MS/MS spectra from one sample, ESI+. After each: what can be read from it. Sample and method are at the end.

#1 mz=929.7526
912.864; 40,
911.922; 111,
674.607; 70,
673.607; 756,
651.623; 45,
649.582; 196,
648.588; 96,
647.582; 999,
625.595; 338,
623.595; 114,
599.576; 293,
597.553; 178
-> Ion formula C59H102NaO6+; adduct and structure open. A better scan would help confirm this. It comes off at 1656 s.

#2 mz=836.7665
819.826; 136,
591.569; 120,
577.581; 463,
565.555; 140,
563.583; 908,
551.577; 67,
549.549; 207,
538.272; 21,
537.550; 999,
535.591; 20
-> Tentative composition C52H102NO6+. A better scan would help confirm this. It comes off at 1674 s.

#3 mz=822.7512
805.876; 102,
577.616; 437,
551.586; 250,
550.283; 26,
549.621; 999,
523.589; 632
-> Tentative composition C51H100NO6+. A better scan would help confirm this. (p = 0.81). It comes off at 1661 s.

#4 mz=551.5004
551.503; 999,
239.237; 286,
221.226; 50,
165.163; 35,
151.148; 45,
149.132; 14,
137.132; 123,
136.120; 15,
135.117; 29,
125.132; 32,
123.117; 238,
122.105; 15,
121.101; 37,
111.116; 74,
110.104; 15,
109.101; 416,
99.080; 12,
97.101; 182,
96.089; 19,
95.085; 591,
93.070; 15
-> Ion formula C35H67O4+; adduct and structure open. Likely class: Glycerolipids. (p = 1.00). It comes off at 1669 s.
Peaks: 95.085 = C7H11+ | 97.101 = C7H13+ | 109.101 = C8H13+ | 111.116 = C8H15+ | 121.101 = C9H13+ | 123.117 = C9H15+ | 125.132 = C9H17+ | 135.117 = C10H15+ | 137.132 = C10H17+ | 151.148 = C11H19+ | 165.163 = C12H21+ | 221.226 = C16H29+ | 239.237 = C16H31O+ | 551.503 = C35H67O4+ precursor

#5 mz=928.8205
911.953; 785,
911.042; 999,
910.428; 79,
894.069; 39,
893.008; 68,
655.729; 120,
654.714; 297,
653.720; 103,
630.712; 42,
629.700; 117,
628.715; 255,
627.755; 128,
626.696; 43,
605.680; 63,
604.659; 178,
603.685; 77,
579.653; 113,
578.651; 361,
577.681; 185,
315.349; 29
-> Tentative composition C59H108NO6+. What was isolated is the M+2 isotope of that ion. It comes off at 1680 s.

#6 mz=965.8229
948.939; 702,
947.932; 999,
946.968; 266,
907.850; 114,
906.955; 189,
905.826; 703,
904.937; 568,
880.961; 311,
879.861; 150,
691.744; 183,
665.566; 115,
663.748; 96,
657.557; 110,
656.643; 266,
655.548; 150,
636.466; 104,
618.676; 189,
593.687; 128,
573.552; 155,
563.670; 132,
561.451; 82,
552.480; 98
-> Tentative composition C61H109N2O6+. Another ion of the same compound would help confirm this. It comes off at 1658 s.

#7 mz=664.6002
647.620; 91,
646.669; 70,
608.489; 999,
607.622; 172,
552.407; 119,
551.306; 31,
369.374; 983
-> Tentative composition C45H78NO2+. A better scan would help confirm this. Some main peaks are unassigned, so the spectrum may be mixed. It comes off at 1681 s.

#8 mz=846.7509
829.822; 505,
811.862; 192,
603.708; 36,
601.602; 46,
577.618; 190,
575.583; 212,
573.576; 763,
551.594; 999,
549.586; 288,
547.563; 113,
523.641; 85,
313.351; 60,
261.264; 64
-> Ion formula C53H100NO6+; adduct and structure open. A better scan would help confirm this. It comes off at 1651 s.

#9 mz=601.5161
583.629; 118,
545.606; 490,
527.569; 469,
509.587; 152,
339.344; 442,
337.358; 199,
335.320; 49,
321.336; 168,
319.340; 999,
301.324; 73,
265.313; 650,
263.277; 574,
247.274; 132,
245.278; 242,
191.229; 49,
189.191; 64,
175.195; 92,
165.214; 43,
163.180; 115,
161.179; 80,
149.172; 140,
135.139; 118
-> Tentative composition C39H69O4+. A better scan would help confirm this. It comes off at 1665 s.

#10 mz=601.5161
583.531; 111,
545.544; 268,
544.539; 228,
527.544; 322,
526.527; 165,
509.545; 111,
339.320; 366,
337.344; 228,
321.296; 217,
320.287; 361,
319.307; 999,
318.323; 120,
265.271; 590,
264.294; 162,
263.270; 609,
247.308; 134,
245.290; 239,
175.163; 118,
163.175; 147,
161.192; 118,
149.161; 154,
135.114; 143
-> Tentative composition C39H69O4+. A better scan would help confirm this. It comes off at 1643 s.

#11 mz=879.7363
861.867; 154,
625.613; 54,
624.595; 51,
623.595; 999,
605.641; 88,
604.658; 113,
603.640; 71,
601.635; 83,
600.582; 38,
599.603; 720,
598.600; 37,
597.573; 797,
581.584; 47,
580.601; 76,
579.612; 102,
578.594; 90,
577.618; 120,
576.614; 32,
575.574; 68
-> Ion formula C55H100NaO6+; adduct and structure open. A better scan would help confirm this. It comes off at 1667 s.

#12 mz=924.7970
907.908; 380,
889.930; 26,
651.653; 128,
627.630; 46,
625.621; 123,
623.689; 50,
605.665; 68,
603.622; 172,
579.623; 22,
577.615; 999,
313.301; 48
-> Tentative composition C59H106NO6+. Likely class: Glycerolipids. (p = 0.85). It comes off at 1672 s.

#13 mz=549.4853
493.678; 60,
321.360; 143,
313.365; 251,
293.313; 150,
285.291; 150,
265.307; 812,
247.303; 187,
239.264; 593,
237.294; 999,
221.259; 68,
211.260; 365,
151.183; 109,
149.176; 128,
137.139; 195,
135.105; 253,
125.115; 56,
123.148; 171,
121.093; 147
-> Ion formula C35H65O4+; adduct and structure open. A better scan would help confirm this. It comes off at 1662 s.

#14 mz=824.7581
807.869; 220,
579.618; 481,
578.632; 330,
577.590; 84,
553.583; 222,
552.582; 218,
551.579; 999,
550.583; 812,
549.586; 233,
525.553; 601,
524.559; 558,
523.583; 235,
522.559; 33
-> Tentative composition C51H100NO6+. What was isolated is the M+2 isotope of that ion. It comes off at 1664 s.

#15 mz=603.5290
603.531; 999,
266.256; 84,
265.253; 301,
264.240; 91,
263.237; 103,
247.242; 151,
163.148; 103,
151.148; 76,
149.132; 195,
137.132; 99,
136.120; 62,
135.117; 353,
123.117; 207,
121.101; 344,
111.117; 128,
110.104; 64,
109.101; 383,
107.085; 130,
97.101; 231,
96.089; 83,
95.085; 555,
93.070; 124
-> Likely formula C39H72O5 ([M+H-H2O]+, ion C39H71O4+). Likely class: Glycerolipids. (p = 0.88). It comes off at 1666 s.
Peaks: 93.070 = C7H9+ | 95.085 = C7H11+ | 97.101 = C7H13+ | 107.085 = C8H11+ | 109.101 = C8H13+ | 111.117 = C8H15+ | 121.101 = C9H13+ | 123.117 = C9H15+ | 135.117 = C10H15+ | 137.132 = C10H17+ | 149.132 = C11H17+ | 151.148 = C11H19+ | 163.148 = C12H19+ | 247.242 = C18H31+ | 263.237 = C18H31O+ | 265.253 = C18H33O+ | 603.531 = C39H71O4+ precursor

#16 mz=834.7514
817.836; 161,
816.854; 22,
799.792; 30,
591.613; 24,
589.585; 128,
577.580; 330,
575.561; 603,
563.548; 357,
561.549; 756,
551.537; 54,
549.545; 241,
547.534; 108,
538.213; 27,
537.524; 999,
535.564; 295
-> Ion formula C52H100NO6+; adduct and structure open. Likely class: Glycerolipids. A better scan would help confirm this. (p = 0.98). It comes off at 1655 s.
Peaks: 537.524 = C35H69O3+ | 551.537 = C36H71O3+

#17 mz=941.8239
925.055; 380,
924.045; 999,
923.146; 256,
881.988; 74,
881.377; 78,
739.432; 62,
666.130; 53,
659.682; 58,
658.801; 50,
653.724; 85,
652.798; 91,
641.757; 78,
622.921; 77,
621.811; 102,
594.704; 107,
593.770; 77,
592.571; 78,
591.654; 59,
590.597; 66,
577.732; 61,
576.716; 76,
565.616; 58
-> Tentative composition C59H109N2O6+. Another ion of the same compound would help confirm this. It comes off at 1668 s.

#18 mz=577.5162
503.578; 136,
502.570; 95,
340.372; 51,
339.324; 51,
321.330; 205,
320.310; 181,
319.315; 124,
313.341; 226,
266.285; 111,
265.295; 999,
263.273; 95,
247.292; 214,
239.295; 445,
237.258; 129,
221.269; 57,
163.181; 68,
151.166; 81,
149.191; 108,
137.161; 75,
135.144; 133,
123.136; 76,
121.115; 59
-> Ion formula C37H69O4+; adduct and structure open. A better scan would help confirm this. It comes off at 1664 s.

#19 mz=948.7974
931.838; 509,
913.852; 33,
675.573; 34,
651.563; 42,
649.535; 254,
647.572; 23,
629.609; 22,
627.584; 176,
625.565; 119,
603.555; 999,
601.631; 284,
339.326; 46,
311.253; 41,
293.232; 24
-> Tentative composition C61H106NO6+. It comes off at 1647 s.
Peaks: 339.326 = C22H43O2+ | 603.555 = C36H75O6+ | 627.584 = C46H75+

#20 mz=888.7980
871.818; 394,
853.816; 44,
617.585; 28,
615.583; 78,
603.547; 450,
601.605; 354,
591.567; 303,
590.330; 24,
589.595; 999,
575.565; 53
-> Tentative composition C56H106NO6+. A better scan would help confirm this. It comes off at 1677 s.

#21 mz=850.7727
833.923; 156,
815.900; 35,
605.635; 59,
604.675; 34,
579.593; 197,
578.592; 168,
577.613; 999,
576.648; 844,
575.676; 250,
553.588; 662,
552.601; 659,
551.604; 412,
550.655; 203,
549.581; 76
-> Tentative composition C53H102NO6+. What was isolated is the M+2 isotope of that ion. It comes off at 1671 s.

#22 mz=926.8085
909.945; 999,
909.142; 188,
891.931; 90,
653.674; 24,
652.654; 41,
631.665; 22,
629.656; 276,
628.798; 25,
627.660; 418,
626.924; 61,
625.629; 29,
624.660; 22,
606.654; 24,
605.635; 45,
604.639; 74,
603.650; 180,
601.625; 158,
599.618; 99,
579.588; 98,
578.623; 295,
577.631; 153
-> Tentative composition C59H106NO6+. What was isolated is the M+2 isotope of that ion. It comes off at 1669 s.

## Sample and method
Mass spectrometer: LTQ Velos ETD
Run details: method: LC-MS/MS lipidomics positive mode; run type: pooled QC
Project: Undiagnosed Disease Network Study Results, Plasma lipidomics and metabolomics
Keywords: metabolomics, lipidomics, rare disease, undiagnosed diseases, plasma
